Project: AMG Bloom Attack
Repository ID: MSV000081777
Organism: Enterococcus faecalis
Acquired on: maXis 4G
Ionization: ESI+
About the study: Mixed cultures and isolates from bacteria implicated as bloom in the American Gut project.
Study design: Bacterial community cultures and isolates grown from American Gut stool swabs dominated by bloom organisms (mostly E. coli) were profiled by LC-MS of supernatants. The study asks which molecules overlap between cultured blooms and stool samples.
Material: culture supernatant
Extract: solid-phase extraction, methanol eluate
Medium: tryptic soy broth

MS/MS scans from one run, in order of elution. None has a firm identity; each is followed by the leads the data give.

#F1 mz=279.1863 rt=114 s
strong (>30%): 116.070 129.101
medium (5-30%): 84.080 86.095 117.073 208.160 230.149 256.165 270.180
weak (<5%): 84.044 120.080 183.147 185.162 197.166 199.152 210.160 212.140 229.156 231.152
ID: Small ions: 116.070 C5H10NO2+, 86.095 C5H12N+, 84.080 C5H10N+.

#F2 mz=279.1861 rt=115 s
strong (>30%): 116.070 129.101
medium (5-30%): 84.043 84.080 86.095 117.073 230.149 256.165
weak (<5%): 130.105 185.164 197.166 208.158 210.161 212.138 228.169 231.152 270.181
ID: Small ions: 116.070 C5H10NO2+, 86.095 C5H12N+, 84.080 C5H10N+.

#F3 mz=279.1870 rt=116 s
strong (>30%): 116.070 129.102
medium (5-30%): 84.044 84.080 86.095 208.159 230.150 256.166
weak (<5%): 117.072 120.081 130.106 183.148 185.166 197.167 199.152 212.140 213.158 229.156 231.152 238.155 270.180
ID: Small ions: 116.070 C5H10NO2+, 86.095 C5H12N+, 84.080 C5H10N+.

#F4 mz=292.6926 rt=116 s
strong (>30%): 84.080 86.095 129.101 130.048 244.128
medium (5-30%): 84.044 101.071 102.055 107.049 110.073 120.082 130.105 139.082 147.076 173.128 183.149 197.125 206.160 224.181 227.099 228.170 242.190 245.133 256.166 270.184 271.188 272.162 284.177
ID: Small ions: 86.095 C5H12N+, 84.080 C5H10N+.

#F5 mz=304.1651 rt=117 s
strong (>30%): 130.064 [C9H8N+] 159.091 [C10H11N2+] 205.097 [C11H13N2O2+ loss of C5H9NO] 287.139 [C16H19N2O3+ loss of NH3]
medium (5-30%): 86.096 [C5H12N+] 110.071 [C5H8N3+] 115.052 117.054 [C5H9O3+] 131.067 132.081 [C9H10N+] 142.063 143.077 144.078 146.061 [C9H8NO+] 157.132 [C8H17N2O+] 160.094 170.059 [C11H8NO+] 188.069 [C11H10NO2+] 195.093 [C13H11N2+] 206.095 [C15H12N+ loss of CH10N2O3] 288.142 304.168 [C16H22N3O3+ precursor]
weak (<5%): 84.959 155.083 189.074 258.156 284.096 285.128
ID: [M+H]+ of C16H21N3O3; a weak lead is tryptophylvaline, CC(C)C(NC(=O)C(N)Cc1c[nH]c2ccccc12)C(=O)O or something close to it. Class: Carboxylic acids and derivatives. Estimated probability 0.55.
Chance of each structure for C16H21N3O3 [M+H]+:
tryptophylvaline, CC(C)C(NC(=O)C(N)Cc1c[nH]c2ccccc12)C(=O)O, p=0.55
Val-trp, CC(C)C(N)C(=O)NC(Cc1c[nH]c2ccccc12)C(=O)O, p=0.11
other, p=0.34

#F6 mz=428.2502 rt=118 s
strong (>30%): 169.136 197.129 [C10H17N2O2+] 244.129 [C10H18N3O4+]
medium (5-30%): 84.041 84.080 [C5H10N+] 86.095 [C5H12N+] 98.096 [C6H12N+] 110.070 [C5H8N3+] 116.070 [C5H10NO2+] 130.050 [C5H8NO3+] 130.063 [C9H8N+] 133.060 [C4H9N2O3+] 141.138 [C8H17N2+] 147.077 [C5H11N2O3+] 155.116 183.112 [C9H15N2O2+] 183.150 [C10H19N2O+] 195.116 [C15H15+] 198.129 [C14H16N+] 203.101 [C8H15N2O4+] 211.143 [C11H19N2O2+] 232.132 [C14H18NO2+] 245.135 268.202 [C14H26N3O2+] 296.198 315.167 411.224 [C19H31N4O6+ loss of NH3] 428.250 [C19H34N5O6+ precursor]
ID: C19H34N5O6+; most likely C19H33N5O6 as [M+H]+. No structure assigned. Estimated probability 0.80.

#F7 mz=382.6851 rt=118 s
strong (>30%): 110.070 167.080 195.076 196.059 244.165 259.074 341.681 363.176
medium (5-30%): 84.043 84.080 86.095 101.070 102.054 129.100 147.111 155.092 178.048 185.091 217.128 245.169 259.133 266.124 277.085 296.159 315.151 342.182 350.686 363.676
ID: Small ions: 147.111 C6H15N2O2+, 102.054 C4H8NO2+, 101.070 C4H9N2O+, 86.095 C5H12N+, 84.080 C5H10N+.

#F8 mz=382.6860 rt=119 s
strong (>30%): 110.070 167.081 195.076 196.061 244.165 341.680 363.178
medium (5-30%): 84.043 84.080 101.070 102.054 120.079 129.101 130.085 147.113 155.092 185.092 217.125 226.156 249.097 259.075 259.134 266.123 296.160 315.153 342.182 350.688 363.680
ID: Small ions: 102.054 C4H8NO2+, 101.070 C4H9N2O+, 84.080 C5H10N+.

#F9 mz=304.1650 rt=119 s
strong (>30%): 130.065 [C9H8N+] 132.080 [C9H10N+] 144.080 [C10H10N+] 159.091 [C10H11N2+] 188.070 [C11H10NO2+] 205.098 [C11H13N2O2+ loss of C5H9NO] 287.139 [C16H19N2O3+ loss of NH3]
medium (5-30%): 86.095 [C5H12N+] 110.071 [C5H8N3+] 115.053 [C9H7+] 116.066 117.057 131.066 142.065 [C10H8N+] 143.071 [C7H11O3+] 146.059 [C9H8NO+] 157.132 [C8H17N2O+] 160.076 [C10H10NO+] 170.060 [C11H8NO+] 185.126 [C9H17N2O2+] 189.075 195.089 258.159 [C15H20N3O+ loss of CH2O2] 285.125 288.144 304.164 [C16H22N3O3+ precursor]
weak (<5%): 145.081 206.101
ID: [M+H]+ of C16H21N3O3; a weak lead is tryptophylvaline, CC(C)C(NC(=O)C(N)Cc1c[nH]c2ccccc12)C(=O)O or something close to it. Estimated probability 0.56.
Chance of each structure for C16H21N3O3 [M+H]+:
tryptophylvaline, CC(C)C(NC(=O)C(N)Cc1c[nH]c2ccccc12)C(=O)O, p=0.56
Val-trp, CC(C)C(N)C(=O)NC(Cc1c[nH]c2ccccc12)C(=O)O, p=0.11
other, p=0.33

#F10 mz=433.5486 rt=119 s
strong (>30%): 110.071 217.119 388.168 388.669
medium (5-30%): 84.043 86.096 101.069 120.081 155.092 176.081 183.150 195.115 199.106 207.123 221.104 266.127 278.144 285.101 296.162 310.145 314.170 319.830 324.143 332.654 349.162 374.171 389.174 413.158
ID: Small ions: 101.069 C4H9N2O+, 86.096 C5H12N+.

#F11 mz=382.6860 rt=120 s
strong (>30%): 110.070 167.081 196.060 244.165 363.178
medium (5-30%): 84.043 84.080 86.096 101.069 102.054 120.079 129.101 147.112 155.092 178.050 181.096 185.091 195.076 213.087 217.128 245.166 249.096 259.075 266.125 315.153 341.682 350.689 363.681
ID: Small ions: 102.054 C4H8NO2+, 101.069 C4H9N2O+, 86.096 C5H12N+, 84.080 C5H10N+.

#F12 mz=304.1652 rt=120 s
strong (>30%): 130.064 [C9H8N+] 132.080 [C9H10N+] 159.091 [C10H11N2+] 188.071 [C11H10NO2+] 205.096 [C11H13N2O2+ loss of C5H9NO] 287.138 [C16H19N2O3+ loss of NH3]
medium (5-30%): 84.080 [C5H10N+] 86.096 [C5H12N+] 95.058 [C5H7N2+] 115.053 [C9H7+] 117.055 [C5H9O3+] 118.066 [C8H8N+] 142.064 [C10H8N+] 143.074 144.080 [C10H10N+] 146.060 [C9H8NO+] 156.075 [C6H10N3O2+] 157.131 160.090 170.058 [C11H8NO+] 171.065 185.124 189.074 195.090 [C13H11N2+] 206.101 258.160 [C15H20N3O+ loss of CH2O2] 288.144 304.166 [C16H22N3O3+ precursor]
ID: [M+H]+ of C16H21N3O3; a weak lead is tryptophylvaline, CC(C)C(NC(=O)C(N)Cc1c[nH]c2ccccc12)C(=O)O or something close to it. Class: Carboxylic acids and derivatives. Estimated probability 0.56.
Chance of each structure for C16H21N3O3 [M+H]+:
tryptophylvaline, CC(C)C(NC(=O)C(N)Cc1c[nH]c2ccccc12)C(=O)O, p=0.56
Val-trp, CC(C)C(N)C(=O)NC(Cc1c[nH]c2ccccc12)C(=O)O, p=0.11
other, p=0.33

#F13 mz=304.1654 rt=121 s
strong (>30%): 132.080 [C9H10N+] 159.091 [C10H11N2+] 205.097 [C11H13N2O2+ loss of C5H9NO] 287.139 [C16H19N2O3+ loss of NH3]
medium (5-30%): 86.095 [C5H12N+] 110.070 [C5H8N3+] 115.054 [C9H7+] 117.056 118.064 [C8H8N+] 130.065 [C9H8N+] 133.083 142.065 [C10H8N+] 144.081 [C10H10N+] 146.059 [C9H8NO+] 157.132 [C8H17N2O+] 160.092 170.060 [C11H8NO+] 185.129 [C9H17N2O2+] 188.072 [C11H10NO2+] 195.093 [C13H11N2+] 285.126 288.142 304.166 [C16H22N3O3+ precursor]
weak (<5%): 116.070 [C5H10NO2+] 129.101 [C6H13N2O+] 206.098 244.168 259.143 [C15H19N2O2+ loss of CH3NO]
ID: [M+H]+ of C16H21N3O3; a weak lead is tryptophylvaline, CC(C)C(NC(=O)C(N)Cc1c[nH]c2ccccc12)C(=O)O or something close to it. Estimated probability 0.56.
Chance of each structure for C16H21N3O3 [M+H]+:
tryptophylvaline, CC(C)C(NC(=O)C(N)Cc1c[nH]c2ccccc12)C(=O)O, p=0.56
Val-trp, CC(C)C(N)C(=O)NC(Cc1c[nH]c2ccccc12)C(=O)O, p=0.11
other, p=0.33

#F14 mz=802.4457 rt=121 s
strong (>30%): 244.129 802.447 [C38H60N9O10+ precursor]
medium (5-30%): 84.080 [C5H10N+] 129.102 [C6H13N2O+] 147.075 [C5H11N2O3+] 181.133 [C10H17N2O+] 233.128 [C13H17N2O2+] 245.132 261.123 281.196 299.207 [C14H27N4O3+] 504.246
weak (<5%): 130.050 [C5H8NO3+] 136.075 [C8H10NO+] 155.117 [C8H15N2O+] 182.131 183.148 [C10H19N2O+] 197.127 200.140 227.103 264.170 [C14H22N3O2+] 282.184 368.263 407.191 462.275 505.249 559.327 576.303
ID: [M+H]+ of C38H59N9O10; a weak lead is CC(NC(=O)C(N)CCCCN)C(=O)NC(C(=O)N1CCCC1C(=O)NC(Cc1ccc(O)cc1)C(=O)N1CCCC1C(=O)NC(CCC(N)=O)C(=O)O)C(C)C or something close to it. Estimated probability 0.56.
Chance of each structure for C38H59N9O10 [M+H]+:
CC(NC(=O)C(N)CCCCN)C(=O)NC(C(=O)N1CCCC1C(=O)NC(Cc1ccc(O)cc1)C(=O)N1CCCC1C(=O)NC(CCC(N)=O)C(=O)O)C(C)C, p=0.56
other, p=0.44

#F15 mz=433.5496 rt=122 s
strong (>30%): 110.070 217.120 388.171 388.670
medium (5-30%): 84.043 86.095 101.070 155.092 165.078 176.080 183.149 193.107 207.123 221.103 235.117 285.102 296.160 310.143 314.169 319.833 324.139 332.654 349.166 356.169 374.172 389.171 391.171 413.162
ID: Small ions: 101.070 C4H9N2O+, 86.095 C5H12N+.

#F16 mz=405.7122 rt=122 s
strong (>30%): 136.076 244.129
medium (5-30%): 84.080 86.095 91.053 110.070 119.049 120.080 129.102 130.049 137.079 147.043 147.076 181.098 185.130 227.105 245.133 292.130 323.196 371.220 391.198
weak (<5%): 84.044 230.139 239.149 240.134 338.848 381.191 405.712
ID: Small ions: 86.095 C5H12N+, 84.080 C5H10N+.

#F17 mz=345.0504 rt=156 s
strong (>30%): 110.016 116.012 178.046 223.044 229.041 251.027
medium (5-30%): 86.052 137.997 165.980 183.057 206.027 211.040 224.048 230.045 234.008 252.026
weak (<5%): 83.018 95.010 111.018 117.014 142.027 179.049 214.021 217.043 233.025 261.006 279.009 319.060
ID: Ranked ion formulas (unconfirmed): C11H13N4O7S+ (score 0.19, explains 94%).

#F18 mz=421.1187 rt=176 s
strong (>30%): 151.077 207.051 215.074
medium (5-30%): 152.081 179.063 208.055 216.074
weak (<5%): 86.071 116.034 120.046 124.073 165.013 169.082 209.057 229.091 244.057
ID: Ranked ion formulas (unconfirmed): C18H21N4O6S+ (score 0.17, explains 100%).

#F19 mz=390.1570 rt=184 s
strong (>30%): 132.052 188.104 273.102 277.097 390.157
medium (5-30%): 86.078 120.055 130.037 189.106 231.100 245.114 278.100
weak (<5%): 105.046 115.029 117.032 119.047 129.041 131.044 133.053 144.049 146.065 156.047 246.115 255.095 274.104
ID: Not annotated.
